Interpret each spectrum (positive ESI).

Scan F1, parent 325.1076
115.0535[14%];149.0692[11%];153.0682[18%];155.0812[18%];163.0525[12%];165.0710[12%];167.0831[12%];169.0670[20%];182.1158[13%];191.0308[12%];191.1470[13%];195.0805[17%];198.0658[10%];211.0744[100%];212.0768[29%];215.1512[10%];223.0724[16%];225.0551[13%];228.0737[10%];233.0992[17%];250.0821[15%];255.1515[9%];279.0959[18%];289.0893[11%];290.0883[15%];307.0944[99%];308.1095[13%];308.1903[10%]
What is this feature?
Tentative composition C19H17O5+. Observed at 215 s.

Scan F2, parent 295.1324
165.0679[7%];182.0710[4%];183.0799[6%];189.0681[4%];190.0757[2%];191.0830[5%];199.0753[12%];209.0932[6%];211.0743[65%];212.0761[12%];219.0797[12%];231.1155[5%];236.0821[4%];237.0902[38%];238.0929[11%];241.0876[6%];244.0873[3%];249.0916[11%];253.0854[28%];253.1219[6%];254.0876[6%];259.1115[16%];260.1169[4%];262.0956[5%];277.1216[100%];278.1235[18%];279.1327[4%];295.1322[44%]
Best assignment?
Likely formula C19H18O3 ([M+H]+, ion C19H19O3+). Observed at 213 s.
Structure candidates for C19H18O3 [M+H]+, most likely first: Oc1ccc2cc1-c1cc(ccc1O)CC(O)C=CC=CC2: 0.06; O=C1C=CCCc2ccc(O)c(c2)-c2cc(ccc2O)CC1: 0.04; O=C1C=CCc2ccc(O)c(c2)-c2cc(ccc2O)CCC1: 0.03; none of these: 0.87
Peak formulas, by exact mass: 183.0799: C13H11O+; 199.0753: C13H11O2+; 211.0743: C14H11O2+; 219.0797: C16H11O+; 231.1155: C18H15+; 237.0902: C16H13O2+; 249.0916: C17H13O2+; 253.0854: C16H13O3+; 253.1219: C17H17O2+; 259.1115: C19H15O+; 277.1216: C19H17O2+; 295.1322: C19H19O3+ precursor

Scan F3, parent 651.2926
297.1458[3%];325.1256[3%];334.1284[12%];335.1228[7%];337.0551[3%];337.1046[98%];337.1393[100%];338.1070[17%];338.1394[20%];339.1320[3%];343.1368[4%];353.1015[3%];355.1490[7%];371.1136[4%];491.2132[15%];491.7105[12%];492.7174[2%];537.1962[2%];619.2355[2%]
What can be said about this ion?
Tentative composition C38H44NaO8+. Observed at 221 s.
Peak formulas, by exact mass: 337.1046: C18H18NaO5+; 337.1393: C19H22NaO4+

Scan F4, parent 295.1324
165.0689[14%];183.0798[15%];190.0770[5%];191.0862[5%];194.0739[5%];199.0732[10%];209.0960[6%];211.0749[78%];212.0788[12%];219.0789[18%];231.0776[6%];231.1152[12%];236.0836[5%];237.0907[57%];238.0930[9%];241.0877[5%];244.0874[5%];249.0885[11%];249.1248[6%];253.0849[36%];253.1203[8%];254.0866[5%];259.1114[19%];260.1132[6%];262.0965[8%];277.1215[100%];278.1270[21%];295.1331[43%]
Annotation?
Likely formula C19H18O3 ([M+H]+, ion C19H19O3+). Observed at 213 s.
Structure candidates for C19H18O3 [M+H]+, most likely first: Oc1ccc2cc1-c1cc(ccc1O)CC(O)C=CC=CC2: 0.06; O=C1C=CCCc2ccc(O)c(c2)-c2cc(ccc2O)CC1: 0.04; O=C1C=CCc2ccc(O)c(c2)-c2cc(ccc2O)CCC1: 0.03; none of these: 0.87
Peak formulas, by exact mass: 165.0689: C13H9+; 183.0798: C13H11O+; 191.0862: C15H11+; 209.0960: C15H13O+; 211.0749: C14H11O2+; 219.0789: C16H11O+; 231.1152: C18H15+; 237.0907: C16H13O2+; 253.0849: C16H13O3+; 259.1114: C19H15O+; 277.1215: C19H17O2+; 295.1331: C19H19O3+ precursor

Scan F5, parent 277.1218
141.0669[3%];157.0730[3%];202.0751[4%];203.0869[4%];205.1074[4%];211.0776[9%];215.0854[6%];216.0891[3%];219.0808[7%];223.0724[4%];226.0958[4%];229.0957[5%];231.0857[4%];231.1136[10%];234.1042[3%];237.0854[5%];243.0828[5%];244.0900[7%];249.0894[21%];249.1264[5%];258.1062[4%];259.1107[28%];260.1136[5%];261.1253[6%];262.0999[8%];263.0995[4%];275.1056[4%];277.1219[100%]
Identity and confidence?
Composition C19H17O2+; not identified further. This ion alone may not settle the call. Observed at 214 s.

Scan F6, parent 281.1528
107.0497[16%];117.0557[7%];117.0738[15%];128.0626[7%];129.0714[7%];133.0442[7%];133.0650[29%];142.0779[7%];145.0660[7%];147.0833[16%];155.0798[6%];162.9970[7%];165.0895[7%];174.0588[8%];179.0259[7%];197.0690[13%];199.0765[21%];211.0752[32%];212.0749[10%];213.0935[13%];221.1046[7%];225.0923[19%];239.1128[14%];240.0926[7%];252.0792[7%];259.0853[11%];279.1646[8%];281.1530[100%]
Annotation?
Tentative composition C19H21O2+. Observed at 220 s.

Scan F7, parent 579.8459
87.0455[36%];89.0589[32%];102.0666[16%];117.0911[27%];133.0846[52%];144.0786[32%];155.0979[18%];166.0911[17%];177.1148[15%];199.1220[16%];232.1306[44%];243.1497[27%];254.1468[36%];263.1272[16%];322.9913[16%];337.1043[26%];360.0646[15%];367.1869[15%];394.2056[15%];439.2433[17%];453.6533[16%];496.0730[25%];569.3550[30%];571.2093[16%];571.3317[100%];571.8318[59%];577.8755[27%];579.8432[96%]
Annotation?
By mass alone: 117.0911 C6H13O2+, 89.0589 C4H9O2+. Often a marker: 89.0589 (polyethylene glycol unit); isomers are possible. Formula: undetermined. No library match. Observed at 204 s.

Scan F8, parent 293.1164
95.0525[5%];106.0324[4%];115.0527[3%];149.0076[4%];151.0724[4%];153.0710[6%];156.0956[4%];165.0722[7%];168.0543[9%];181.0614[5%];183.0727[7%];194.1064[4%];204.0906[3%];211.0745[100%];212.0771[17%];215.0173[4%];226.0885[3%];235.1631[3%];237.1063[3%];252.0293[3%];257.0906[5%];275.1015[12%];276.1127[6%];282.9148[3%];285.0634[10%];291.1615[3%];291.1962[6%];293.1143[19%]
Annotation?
Tentative composition C19H17O3+. Observed at 202 s.
Peak formulas, by exact mass: 211.0745: C14H11O2+; 293.1143: C19H17O3+ precursor

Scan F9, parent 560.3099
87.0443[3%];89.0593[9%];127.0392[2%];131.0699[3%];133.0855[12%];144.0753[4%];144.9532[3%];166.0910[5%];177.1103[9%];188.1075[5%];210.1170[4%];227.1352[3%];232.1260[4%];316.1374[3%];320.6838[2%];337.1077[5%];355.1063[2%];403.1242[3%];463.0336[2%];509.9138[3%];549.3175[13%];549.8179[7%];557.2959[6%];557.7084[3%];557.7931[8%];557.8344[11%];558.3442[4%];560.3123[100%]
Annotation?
By mass alone: 127.0392 C6H7O3+, 89.0593 C4H9O2+, 87.0443 C4H7O2+. Often a marker: 89.0593 (polyethylene glycol unit); isomers are possible. Formula: undetermined. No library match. Observed at 202 s.

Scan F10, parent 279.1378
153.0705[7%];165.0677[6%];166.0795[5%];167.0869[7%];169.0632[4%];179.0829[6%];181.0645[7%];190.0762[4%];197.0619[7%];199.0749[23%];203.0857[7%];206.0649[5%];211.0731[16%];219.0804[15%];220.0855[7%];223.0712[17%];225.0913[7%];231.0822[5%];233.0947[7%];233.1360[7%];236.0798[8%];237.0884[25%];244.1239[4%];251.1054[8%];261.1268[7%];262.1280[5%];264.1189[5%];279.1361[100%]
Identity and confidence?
Tentative composition C19H19O2+. Observed at 220 s.

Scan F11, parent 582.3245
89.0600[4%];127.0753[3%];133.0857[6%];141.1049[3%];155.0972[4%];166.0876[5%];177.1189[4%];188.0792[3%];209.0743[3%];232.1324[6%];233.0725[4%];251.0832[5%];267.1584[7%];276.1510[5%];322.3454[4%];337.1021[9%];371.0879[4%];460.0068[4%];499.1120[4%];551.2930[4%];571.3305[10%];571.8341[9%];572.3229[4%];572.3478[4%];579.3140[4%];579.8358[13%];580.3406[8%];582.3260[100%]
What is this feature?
Tentative composition C28H49NNaO10+. This ion alone may not settle the call. Observed at 204 s.

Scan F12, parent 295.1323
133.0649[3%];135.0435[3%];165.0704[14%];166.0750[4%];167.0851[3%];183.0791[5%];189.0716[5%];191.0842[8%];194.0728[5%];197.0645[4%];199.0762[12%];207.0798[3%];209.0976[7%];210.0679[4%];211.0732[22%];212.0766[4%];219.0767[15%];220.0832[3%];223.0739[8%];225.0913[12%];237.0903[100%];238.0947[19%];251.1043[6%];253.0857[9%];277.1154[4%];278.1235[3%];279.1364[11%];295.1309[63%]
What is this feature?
Likely formula C19H18O3 ([M+H]+, ion C19H19O3+). Observed at 208 s.
Structure candidates for C19H18O3 [M+H]+, most likely first: O=C1C=CCCc2ccc(O)c(c2)-c2cc(ccc2O)CC1: 0.23; O=C1C=CCCCc2ccc(O)c(c2)-c2cc(ccc2O)C1: 0.12; none of these: 0.65
Peak formulas, by exact mass: 165.0704: C13H9+; 191.0842: C15H11+; 199.0762: C13H11O2+; 223.0739: C15H11O2+; 225.0913: C15H13O2+; 237.0903: C16H13O2+; 253.0857: C16H13O3+; 295.1309: C19H19O3+ precursor

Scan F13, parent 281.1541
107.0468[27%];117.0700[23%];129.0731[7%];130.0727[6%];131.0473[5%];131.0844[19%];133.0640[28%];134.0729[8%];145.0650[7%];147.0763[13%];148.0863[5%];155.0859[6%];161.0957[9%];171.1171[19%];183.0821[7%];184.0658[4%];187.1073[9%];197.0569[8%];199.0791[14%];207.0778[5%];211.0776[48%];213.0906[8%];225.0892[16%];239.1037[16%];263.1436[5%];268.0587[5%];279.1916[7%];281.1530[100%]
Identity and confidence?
Tentative composition C19H21O2+. This scan alone may not settle the call. Observed at 219 s.

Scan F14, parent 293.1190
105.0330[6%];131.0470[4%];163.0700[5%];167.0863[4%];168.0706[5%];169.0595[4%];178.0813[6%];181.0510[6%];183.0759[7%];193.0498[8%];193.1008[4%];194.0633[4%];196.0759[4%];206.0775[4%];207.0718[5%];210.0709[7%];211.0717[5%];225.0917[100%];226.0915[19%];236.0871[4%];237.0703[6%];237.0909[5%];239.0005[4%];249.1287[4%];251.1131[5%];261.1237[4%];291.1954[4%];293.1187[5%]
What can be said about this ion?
Tentative composition C19H17O3+. This scan alone may not settle the call. Observed at 219 s.
Structure candidates for C19H16O3 [M+H]+, most likely first: Cc1cc2ccccc2c2ccc3c(c12)C1OC1C(O)C3O: 0.11; Cc1cc2c3c(ccc2c2ccccc12)C(O)C(O)C1OC31: 0.05; Cc1cc2c(c3ccc4ccccc4c13)C1OC1C(O)C2O: 0.04; Cc1cc2ccccc2c2ccc3c(c12)C(O)C(O)C1OC31: 0.03; none of these: 0.77
Peak formulas, by exact mass: 105.0330: C7H5O+; 167.0863: C13H11+; 193.1008: C15H13+; 225.0917: C15H13O2+; 237.0909: C16H13O2+; 293.1187: C19H17O3+ precursor

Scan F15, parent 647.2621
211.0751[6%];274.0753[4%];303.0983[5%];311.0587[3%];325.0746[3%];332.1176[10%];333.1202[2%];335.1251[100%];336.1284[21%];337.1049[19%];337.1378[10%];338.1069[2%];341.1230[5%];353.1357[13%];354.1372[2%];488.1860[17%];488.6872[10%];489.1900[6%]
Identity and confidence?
Tentative composition C38H40NaO8+. Observed at 212 s.
Peak formulas, by exact mass: 211.0751: C14H11O2+; 303.0983: C18H16NaO3+; 335.1251: C19H20NaO4+; 341.1230: C16H21O8+; 353.1357: C19H22NaO5+

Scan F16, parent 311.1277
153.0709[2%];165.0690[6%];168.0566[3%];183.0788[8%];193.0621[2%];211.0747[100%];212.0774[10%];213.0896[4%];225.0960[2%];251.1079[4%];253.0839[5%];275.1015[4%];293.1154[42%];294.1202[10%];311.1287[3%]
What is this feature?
Tentative composition C19H19O4+. This ion alone may not settle the call. Observed at 202 s.
Peak formulas, by exact mass: 165.0690: C13H9+; 211.0747: C14H11O2+; 293.1154: C19H17O3+; 311.1287: C19H19O4+ precursor

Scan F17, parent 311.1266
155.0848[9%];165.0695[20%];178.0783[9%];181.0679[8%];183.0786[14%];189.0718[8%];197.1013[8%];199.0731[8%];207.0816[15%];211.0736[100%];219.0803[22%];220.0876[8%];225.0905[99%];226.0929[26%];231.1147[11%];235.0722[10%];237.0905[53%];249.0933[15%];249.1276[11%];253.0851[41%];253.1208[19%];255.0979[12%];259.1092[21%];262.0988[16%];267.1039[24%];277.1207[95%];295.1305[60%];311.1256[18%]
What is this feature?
Tentative composition C19H19O4+. This scan alone may not settle the call. Observed at 214 s.

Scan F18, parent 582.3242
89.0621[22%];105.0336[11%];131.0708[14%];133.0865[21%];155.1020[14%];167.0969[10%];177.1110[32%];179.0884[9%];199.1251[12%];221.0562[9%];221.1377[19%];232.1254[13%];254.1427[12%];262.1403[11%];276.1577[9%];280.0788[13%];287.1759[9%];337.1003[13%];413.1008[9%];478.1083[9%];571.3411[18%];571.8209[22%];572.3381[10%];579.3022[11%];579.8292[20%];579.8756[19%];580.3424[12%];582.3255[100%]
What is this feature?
Tentative composition C28H49NNaO10+. This ion alone may not settle the call. Observed at 206 s.

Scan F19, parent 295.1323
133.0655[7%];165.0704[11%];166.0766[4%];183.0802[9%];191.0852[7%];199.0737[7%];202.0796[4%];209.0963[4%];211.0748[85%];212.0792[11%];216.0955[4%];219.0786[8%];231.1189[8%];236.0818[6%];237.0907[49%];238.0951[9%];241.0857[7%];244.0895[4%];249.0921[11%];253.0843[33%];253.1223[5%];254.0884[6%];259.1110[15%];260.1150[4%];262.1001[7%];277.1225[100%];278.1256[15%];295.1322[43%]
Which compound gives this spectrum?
Likely formula C19H18O3 ([M+H]+, ion C19H19O3+). Observed at 212 s.
Structure candidates for C19H18O3 [M+H]+, most likely first: Oc1ccc2cc1-c1cc(ccc1O)CC(O)C=CC=CC2: 0.06; O=C1C=CCCc2ccc(O)c(c2)-c2cc(ccc2O)CC1: 0.04; O=C1C=CCc2ccc(O)c(c2)-c2cc(ccc2O)CCC1: 0.03; none of these: 0.87
Peak formulas, by exact mass: 133.0655: C9H9O+; 165.0704: C13H9+; 183.0802: C13H11O+; 191.0852: C15H11+; 209.0963: C15H13O+; 211.0748: C14H11O2+; 237.0907: C16H13O2+; 241.0857: C15H13O3+; 249.0921: C17H13O2+; 253.0843: C16H13O3+; 253.1223: C17H17O2+; 259.1110: C19H15O+; 277.1225: C19H17O2+; 295.1322: C19H19O3+ precursor

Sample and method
Species: Homo sapiens
MS platform: maXis
Preparation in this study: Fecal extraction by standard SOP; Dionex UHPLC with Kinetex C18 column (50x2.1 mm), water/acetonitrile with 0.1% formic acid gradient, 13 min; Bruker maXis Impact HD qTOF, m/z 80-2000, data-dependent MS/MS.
Material: feces
Project: Danone fermentation study
